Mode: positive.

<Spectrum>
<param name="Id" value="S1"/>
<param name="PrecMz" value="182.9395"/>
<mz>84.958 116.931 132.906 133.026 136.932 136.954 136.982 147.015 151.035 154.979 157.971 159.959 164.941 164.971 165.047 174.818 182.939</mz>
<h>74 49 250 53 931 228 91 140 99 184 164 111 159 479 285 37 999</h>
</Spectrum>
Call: Ion formula probably C5H2ClNaO2P+. A better scan would help confirm this. It comes off at 184 s.

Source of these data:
Acquired on: 6545 Q-TOF LC/MS
Run type: blank
Project: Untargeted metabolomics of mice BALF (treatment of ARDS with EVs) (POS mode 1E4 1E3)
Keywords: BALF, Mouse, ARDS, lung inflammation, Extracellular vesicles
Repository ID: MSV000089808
